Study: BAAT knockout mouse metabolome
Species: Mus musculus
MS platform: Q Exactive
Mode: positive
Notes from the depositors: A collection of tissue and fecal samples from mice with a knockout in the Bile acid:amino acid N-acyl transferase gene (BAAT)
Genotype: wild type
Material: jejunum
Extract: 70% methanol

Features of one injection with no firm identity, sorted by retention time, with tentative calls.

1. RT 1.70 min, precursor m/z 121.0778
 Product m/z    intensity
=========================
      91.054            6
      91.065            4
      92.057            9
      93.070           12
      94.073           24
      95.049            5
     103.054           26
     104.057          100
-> Fragments with one fitting formula: 93.070 C7H9+, 91.054 C7H7+. Formula: undetermined. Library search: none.

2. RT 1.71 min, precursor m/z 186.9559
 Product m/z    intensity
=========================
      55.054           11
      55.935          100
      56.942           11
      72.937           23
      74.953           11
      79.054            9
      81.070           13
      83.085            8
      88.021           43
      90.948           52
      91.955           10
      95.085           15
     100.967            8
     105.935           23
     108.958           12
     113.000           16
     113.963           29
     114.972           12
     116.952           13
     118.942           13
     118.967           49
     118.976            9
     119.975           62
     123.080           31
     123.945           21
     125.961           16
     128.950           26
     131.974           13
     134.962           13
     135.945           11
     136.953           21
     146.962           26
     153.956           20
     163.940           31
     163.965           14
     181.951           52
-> Reads as inorganic or metal-containing ion. (p = 0.80)

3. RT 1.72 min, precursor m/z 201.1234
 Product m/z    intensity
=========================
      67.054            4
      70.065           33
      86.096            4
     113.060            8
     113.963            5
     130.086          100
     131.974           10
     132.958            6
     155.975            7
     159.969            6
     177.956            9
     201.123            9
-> Assigned ions: 130.086 C6H12NO2+, 113.060 C6H9O2+, 86.096 C5H12N+, 70.065 C4H8N+, 67.054 C5H7+. Best ion formula, uncertain: C9H17N2O3+. (p = 0.59)

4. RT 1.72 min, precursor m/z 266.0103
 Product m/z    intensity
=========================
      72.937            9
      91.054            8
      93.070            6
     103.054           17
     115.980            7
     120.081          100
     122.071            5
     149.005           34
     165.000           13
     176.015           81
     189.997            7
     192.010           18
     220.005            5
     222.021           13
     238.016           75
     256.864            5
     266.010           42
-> Probably not a sample metabolite as such: iron adduct ion, FeC10H12NO4+. (p = 0.74)

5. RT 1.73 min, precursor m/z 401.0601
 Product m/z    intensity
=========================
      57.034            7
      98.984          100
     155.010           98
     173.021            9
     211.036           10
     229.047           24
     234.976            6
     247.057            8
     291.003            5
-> Peaks explained: 229.047 C6H14O7P+, 155.010 C3H8O5P+, 98.984 H4O4P+. [M+H]+ of C9H22O13P2; best candidate, uncertain: bis(glycerophospho)glycerol, O=P(O)(OCC(O)CO)OCC(O)COP(=O)(O)OCC(O)CO. (p = 0.63).
Candidates for C9H22O13P2 [M+H]+, with the chance of each: bis(glycerophospho)glycerol, O=P(O)(OCC(O)CO)OCC(O)COP(=O)(O)OCC(O)CO (0.63) | O=P(O)(OCC(O)CO)OP(=O)(OCC(O)CO)OCC(O)CO (0.08) | not listed (0.29)

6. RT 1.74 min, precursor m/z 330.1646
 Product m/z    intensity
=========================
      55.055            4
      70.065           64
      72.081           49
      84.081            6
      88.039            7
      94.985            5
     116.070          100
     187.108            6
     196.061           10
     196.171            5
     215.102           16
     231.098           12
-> Fragments: 116.070 C5H10NO2+, 70.065 C4H8N+. Likely Val-Asp-Pro, CC(C)C(N)C(=O)NC(CC(=O)O)C(=O)N1CCCC1C(=O)O or a close isomer (C14H23N3O6, [M+H]+). Class: Carboxylic acids and derivatives. (p = 0.78).
Candidates for C14H23N3O6 [M+H]+, with the chance of each: Val-Asp-Pro, CC(C)C(N)C(=O)NC(CC(=O)O)C(=O)N1CCCC1C(=O)O (0.78) | not listed (0.22)

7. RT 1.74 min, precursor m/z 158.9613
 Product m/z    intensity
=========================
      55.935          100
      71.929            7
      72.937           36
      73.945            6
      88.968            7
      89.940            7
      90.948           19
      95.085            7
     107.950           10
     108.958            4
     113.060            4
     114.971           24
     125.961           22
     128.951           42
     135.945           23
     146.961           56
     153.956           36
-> Reads as inorganic or metal-containing ion. (p = 0.80)

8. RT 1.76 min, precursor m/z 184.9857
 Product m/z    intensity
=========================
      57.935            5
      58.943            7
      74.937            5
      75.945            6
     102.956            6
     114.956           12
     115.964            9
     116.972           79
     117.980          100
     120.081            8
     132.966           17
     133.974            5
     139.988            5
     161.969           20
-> Reads as inorganic or metal-containing ion. (p = 0.80)
